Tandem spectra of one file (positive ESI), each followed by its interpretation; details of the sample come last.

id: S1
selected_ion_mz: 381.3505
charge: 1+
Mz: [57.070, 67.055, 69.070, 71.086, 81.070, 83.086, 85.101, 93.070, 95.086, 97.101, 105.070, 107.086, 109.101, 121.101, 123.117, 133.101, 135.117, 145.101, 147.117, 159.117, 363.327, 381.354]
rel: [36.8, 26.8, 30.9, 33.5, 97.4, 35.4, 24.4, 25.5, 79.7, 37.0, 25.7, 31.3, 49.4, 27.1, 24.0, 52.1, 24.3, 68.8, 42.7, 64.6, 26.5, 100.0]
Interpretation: C28H45+; most likely C28H48O2 as [M+H-2H2O]+. No structure assigned. Retention 5.6 min.

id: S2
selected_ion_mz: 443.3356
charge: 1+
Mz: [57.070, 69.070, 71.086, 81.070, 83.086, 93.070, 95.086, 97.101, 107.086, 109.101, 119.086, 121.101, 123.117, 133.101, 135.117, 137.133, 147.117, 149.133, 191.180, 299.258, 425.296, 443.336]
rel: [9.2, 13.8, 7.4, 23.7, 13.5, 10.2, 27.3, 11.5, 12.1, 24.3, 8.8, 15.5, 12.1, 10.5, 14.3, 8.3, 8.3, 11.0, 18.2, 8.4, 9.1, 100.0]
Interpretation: By mass alone: 135.117 C10H15+, 123.117 C9H15+, 109.101 C8H13+, 107.086 C8H11+, 95.086 C7H11+, 83.086 C6H11+, 81.070 C6H9+, 69.070 C5H9+. Ranked ion formulas (unconfirmed): C25H47O6+ 0.69. The first would be C25H46O6 as [M+H]+. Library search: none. Retention 5.6 min.

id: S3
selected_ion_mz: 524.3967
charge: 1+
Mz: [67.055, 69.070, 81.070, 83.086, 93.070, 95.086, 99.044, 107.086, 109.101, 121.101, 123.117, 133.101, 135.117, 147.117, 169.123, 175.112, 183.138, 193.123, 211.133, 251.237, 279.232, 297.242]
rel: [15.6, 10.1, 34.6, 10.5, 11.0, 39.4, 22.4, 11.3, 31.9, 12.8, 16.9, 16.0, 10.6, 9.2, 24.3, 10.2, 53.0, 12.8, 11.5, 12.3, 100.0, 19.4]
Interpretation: By mass alone: 123.117 C9H15+, 109.101 C8H13+, 107.086 C8H11+, 99.044 C5H7O2+, 95.086 C7H11+, 93.070 C7H9+, 81.070 C6H9+, 67.055 C5H7+. Ranked ion formulas (unconfirmed): C30H54NO6+ 0.32. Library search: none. Retention 5.6 min.

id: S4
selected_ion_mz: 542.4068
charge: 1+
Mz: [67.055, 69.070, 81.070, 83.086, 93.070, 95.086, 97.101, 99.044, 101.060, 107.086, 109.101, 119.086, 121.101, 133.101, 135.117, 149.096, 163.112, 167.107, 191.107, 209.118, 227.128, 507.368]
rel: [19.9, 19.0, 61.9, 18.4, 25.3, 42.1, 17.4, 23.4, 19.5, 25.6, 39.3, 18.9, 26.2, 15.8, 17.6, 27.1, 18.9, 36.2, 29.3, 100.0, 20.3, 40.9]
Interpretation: Tentative composition C30H56NO7+. This scan alone may not settle the call. Retention 5.6 min.
Structure candidates for C30H52O7 [M+NH4]+, most likely first: Cubensic acid, CCC(C)CC(C=C(C)C(O)C(C)C=CC(O)C(C)C=CC(O)C(C)C=C(C)C(O)C(C)C(=O)O)CO, p=0.08; C=CC(C=C(O)C(O)C(C)C=CC(O)C(C)CCC(O)C(C)C=C(C)C(O)C(C)C(=O)O)CC(C)CC, p=0.08; other, p=0.84

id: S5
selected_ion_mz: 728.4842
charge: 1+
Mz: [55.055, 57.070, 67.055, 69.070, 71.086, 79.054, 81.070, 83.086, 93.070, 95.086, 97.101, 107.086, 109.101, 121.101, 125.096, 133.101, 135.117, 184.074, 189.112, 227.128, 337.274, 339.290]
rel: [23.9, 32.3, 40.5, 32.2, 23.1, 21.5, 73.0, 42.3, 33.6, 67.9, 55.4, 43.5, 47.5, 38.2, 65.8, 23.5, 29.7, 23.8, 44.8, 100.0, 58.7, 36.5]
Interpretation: By mass alone: 109.101 C8H13+, 107.086 C8H11+, 97.101 C7H13+, 95.086 C7H11+, 93.070 C7H9+, 83.086 C6H11+, 81.070 C6H9+, 67.055 C5H7+. Ranked ion formulas (unconfirmed): C39H71NO9P+ 0.40. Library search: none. Retention 5.6 min.

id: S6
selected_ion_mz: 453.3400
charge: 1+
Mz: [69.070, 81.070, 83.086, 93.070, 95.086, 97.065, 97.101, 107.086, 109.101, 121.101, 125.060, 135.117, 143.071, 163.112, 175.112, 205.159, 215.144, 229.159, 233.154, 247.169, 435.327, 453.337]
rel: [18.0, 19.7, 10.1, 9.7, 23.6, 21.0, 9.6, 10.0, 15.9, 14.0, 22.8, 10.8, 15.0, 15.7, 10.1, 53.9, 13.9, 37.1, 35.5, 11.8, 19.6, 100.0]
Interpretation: By mass alone: 163.112 C11H15O+, 143.071 C7H11O3+, 135.117 C10H15+, 109.101 C8H13+, 97.065 C6H9O+, 95.086 C7H11+, 81.070 C6H9+, 69.070 C5H9+. Ranked ion formulas (unconfirmed): C27H49O3S+ 0.49; C23H49O8+ 0.44. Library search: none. Retention 5.6 min.

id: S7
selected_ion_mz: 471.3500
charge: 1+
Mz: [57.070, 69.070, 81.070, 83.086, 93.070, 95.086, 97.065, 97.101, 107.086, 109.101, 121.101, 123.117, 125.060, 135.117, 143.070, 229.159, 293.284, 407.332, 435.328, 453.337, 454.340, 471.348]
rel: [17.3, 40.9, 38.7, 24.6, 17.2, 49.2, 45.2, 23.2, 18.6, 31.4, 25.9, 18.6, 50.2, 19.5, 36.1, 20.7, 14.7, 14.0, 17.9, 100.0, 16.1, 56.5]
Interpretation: By mass alone: 143.070 C7H11O3+, 109.101 C8H13+, 97.101 C7H13+, 97.065 C6H9O+, 95.086 C7H11+, 83.086 C6H11+, 81.070 C6H9+, 69.070 C5H9+. No formula scored well. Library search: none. Retention 5.6 min.

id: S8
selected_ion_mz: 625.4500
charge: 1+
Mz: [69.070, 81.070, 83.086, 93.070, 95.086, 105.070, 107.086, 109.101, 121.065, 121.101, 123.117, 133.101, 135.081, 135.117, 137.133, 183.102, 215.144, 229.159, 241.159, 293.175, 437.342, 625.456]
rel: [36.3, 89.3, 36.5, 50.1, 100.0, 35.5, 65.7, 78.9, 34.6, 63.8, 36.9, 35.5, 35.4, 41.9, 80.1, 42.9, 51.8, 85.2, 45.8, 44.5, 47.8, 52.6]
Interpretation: Tentative composition C32H65O11+. This ion alone may not settle the call. Retention 5.6 min.

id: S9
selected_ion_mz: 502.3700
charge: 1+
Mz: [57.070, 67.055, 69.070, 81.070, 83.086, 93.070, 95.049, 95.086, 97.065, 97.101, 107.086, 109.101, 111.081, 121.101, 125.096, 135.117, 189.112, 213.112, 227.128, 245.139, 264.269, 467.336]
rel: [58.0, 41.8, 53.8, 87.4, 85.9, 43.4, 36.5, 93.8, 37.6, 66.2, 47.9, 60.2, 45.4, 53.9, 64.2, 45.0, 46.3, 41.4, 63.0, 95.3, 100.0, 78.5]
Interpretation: By mass alone: 109.101 C8H13+, 107.086 C8H11+, 97.101 C7H13+, 95.086 C7H11+, 83.086 C6H11+, 81.070 C6H9+, 69.070 C5H9+, 57.070 C4H9+. No formula scored well. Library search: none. Retention 5.6 min.

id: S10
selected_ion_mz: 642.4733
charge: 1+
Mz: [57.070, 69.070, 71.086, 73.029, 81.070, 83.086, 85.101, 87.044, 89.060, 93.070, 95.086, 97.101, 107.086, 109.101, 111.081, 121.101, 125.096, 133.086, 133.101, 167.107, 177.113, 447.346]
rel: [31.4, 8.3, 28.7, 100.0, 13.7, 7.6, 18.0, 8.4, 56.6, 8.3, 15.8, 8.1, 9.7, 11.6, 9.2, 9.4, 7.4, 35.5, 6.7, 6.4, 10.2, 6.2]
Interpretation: By mass alone: 109.101 C8H13+, 95.086 C7H11+, 89.060 C4H9O2+, 85.101 C6H13+, 81.070 C6H9+, 73.029 C3H5O2+, 71.086 C5H11+, 57.070 C4H9+. No formula scored well. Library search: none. Retention 5.6 min.

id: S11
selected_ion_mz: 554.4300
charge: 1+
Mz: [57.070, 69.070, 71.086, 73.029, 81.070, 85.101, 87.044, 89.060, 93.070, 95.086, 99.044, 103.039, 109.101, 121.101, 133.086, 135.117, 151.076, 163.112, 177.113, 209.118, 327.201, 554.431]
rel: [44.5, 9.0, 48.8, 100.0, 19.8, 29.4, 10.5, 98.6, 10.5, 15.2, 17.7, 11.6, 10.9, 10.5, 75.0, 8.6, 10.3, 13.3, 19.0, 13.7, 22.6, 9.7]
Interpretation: By mass alone: 163.112 C11H15O+, 95.086 C7H11+, 89.060 C4H9O2+, 85.101 C6H13+, 81.070 C6H9+, 73.029 C3H5O2+, 71.086 C5H11+, 57.070 C4H9+. No formula scored well. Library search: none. Retention 5.6 min.

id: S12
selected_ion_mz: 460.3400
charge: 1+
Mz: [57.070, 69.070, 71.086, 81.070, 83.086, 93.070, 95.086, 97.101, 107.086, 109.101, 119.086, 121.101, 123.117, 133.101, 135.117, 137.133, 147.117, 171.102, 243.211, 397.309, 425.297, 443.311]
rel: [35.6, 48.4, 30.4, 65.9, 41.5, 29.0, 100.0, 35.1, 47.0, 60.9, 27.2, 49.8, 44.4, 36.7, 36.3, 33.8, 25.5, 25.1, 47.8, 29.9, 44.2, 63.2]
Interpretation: By mass alone: 135.117 C10H15+, 123.117 C9H15+, 109.101 C8H13+, 107.086 C8H11+, 95.086 C7H11+, 83.086 C6H11+, 81.070 C6H9+, 69.070 C5H9+. Ranked ion formulas (unconfirmed): C23H46N3O6+ 0.44. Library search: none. Retention 5.7 min.

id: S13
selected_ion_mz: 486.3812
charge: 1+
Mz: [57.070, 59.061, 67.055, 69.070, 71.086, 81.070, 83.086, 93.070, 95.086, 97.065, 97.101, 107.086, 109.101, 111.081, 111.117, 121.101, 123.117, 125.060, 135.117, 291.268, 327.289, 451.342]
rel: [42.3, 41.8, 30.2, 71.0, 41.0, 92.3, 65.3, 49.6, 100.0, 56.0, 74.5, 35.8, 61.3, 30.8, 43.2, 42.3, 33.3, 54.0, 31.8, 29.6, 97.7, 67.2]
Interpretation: Main product ions: 327.289 C20H39O3+, 97.101 C7H13+, 95.086 C7H11+, 81.070 C6H9+. Tentative composition C27H52NO6+. Retention 5.7 min.

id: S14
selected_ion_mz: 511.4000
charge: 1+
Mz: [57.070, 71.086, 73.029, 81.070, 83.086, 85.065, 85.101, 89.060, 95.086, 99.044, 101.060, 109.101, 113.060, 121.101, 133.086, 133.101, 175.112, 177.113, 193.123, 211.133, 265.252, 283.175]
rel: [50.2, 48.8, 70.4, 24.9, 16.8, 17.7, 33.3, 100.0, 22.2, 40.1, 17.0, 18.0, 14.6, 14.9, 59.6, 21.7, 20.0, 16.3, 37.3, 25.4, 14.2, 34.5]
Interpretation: Ranked ion formulas (unconfirmed): C30H55O6+ 0.85. The first would be C30H54O6 as [M+H]+. Under C30H55O6+: fragments: 99.044 C5H7O2+, 73.029 C3H5O2+, 71.086 C5H11+, 57.070 C4H9+. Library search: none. Retention 5.7 min.

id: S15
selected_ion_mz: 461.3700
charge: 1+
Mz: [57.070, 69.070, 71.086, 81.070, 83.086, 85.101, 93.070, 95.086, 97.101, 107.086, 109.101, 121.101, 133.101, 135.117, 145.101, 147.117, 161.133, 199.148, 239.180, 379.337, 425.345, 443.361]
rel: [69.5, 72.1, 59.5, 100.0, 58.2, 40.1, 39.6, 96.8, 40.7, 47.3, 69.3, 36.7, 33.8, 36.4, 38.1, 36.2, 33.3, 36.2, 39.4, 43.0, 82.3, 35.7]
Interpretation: Precursor loses H2O to 443.361. By mass alone: 109.101 C8H13+, 107.086 C8H11+, 95.086 C7H11+, 83.086 C6H11+, 81.070 C6H9+, 71.086 C5H11+, 69.070 C5H9+, 57.070 C4H9+. No formula scored well. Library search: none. Retention 5.7 min.

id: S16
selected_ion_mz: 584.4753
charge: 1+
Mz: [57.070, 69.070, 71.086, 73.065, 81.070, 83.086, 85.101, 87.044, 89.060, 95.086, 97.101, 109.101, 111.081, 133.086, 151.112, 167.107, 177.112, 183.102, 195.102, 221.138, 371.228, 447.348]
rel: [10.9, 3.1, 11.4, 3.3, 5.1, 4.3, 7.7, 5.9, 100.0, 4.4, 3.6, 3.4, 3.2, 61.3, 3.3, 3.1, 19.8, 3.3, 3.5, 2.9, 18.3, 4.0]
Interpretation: Fragment formulas: 177.112 C8H17O4+, 89.060 C4H9O2+. [M+NH4]+ of C30H62O9; a weak lead is CCCCCCCCCCCCCCOCCOCCOCCOCCOCCOCCOCCOCCO or something close to it. Class: Organooxygen compounds. Retention 5.7 min.
Structure candidates for C30H62O9 [M+NH4]+, most likely first: CCCCCCCCCCCCCCOCCOCCOCCOCCOCCOCCOCCOCCO, p=0.61; other, p=0.39

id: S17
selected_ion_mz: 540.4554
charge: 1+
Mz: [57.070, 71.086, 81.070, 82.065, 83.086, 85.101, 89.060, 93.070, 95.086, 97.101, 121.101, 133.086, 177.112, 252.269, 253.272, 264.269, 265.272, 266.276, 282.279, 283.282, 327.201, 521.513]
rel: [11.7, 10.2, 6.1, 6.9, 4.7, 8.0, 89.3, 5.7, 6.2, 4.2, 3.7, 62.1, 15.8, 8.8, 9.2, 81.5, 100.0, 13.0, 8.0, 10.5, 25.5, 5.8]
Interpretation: By mass alone: 95.086 C7H11+, 93.070 C7H9+, 89.060 C4H9O2+, 85.101 C6H13+, 82.065 C5H8N+, 81.070 C6H9+, 71.086 C5H11+, 57.070 C4H9+. No formula scored well. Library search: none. Retention 5.7 min.

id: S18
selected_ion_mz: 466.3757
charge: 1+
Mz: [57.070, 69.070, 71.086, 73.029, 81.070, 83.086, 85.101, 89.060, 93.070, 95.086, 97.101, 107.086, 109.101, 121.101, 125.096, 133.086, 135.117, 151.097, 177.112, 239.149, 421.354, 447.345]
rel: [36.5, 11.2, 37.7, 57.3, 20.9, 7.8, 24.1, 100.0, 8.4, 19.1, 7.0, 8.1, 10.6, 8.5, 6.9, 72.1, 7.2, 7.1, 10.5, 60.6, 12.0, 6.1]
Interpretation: Precursor loses CH3NO to 421.354. C24H52NO7+; most likely C24H48O7 as [M+NH4]+. No structure assigned. This scan alone may not settle the call. Retention 5.7 min.
Structure candidates for C24H48O7 [M+NH4]+, most likely first: CCCCCCCCCCCCCC(=O)OCCOCCOCCOCCOCCO, p=0.05; CCCCCCCCCCCCCOCCOCCOCCOCCOCCOC=O (in silico), p=0.05; CCCCCCCCCCCCOCCOCCOCCOCCOCCOC(C)=O, p=0.03; other, p=0.87

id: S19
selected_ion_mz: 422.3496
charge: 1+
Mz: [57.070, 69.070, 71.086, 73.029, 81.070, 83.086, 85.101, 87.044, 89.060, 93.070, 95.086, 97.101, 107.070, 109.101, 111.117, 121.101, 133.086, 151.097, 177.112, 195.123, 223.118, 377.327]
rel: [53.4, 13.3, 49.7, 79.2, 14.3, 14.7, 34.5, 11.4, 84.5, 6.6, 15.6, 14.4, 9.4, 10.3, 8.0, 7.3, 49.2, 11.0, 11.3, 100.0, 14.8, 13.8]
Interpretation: Precursor loses CH3NO to 377.327. C22H48NO6+; most likely C22H44O6 as [M+NH4]+. No structure assigned. This scan alone may not settle the call. Retention 5.7 min.
Structure candidates for C22H44O6 [M+NH4]+, most likely first: CCCCCCCCCCCCCOCCOCCOCCOCCOC=O (in silico), p=0.15; other, p=0.85

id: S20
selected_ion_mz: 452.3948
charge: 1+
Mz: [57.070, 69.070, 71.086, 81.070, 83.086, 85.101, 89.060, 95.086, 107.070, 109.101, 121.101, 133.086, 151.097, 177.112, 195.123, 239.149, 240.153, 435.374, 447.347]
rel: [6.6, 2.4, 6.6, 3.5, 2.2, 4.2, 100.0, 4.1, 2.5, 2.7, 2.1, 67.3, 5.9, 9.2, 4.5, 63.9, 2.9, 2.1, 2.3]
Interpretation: Likely CCCCCCCCCCCCCCOCCOCCOCCOCCOCCO or a close isomer (C24H50O6, [M+NH4]+). Class: Organooxygen compounds. Retention 5.7 min.
Structure candidates for C24H50O6 [M+NH4]+, most likely first: CCCCCCCCCCCCCCOCCOCCOCCOCCOCCO, p=0.74; other, p=0.26

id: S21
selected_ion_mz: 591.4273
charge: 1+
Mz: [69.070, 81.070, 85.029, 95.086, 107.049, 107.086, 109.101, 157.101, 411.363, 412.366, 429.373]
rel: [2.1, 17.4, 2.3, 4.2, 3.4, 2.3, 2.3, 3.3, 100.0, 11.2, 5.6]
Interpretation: Precursor loses C6H12O6 to 411.363. [M+H]+ of C35H58O7; a weak lead is CCC(CCC(C)C1CCC2C3C(=O)C=C4CC(OC5OC(CO)C(O)C(O)C5O)CCC4(C)C3CCC12C)C(C)C or something close to it. Retention 5.7 min.
Structure candidates for C35H58O7 [M+H]+, most likely first: CCC(CCC(C)C1CCC2C3C(=O)C=C4CC(OC5OC(CO)C(O)C(O)C5O)CCC4(C)C3CCC12C)C(C)C, p=0.67; other, p=0.33

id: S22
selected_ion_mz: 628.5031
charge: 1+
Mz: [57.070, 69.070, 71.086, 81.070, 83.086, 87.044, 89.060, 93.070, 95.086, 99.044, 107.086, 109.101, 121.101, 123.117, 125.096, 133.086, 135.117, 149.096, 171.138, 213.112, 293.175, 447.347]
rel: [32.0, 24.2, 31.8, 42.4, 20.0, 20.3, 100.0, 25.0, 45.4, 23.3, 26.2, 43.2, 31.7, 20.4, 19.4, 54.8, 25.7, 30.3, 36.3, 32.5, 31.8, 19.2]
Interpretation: C32H70NO10+; most likely C32H66O10 as [M+NH4]+. No structure assigned. This scan alone may not settle the call. Retention 5.7 min.
Structure candidates for C32H66O10 [M+NH4]+, most likely first: CCCCCCCCCCCCCCOCCOCCOCCOCCOCCOCCOCCOCCOCCO, p=0.28; CCCCCCCCCCCCOCC(CC)OCCOCCOCCOCCOCCOCCOCCOCCO, p=0.05; CCCCCCCCCCCCOCCCCOCCOCCOCCOCCOCCOCCOCCOCCO, p=0.04; other, p=0.63

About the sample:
Sample origin: Homo sapiens
MS platform: Q Exactive
Study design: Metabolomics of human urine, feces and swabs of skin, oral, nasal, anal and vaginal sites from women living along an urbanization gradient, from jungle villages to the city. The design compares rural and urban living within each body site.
Sample: clinical group: healthy; material: arm skin; extract: ethanol-water (9:1); method: C18 positive ESI, Q Exactive
Study: Amerindians UrbanizationGradient
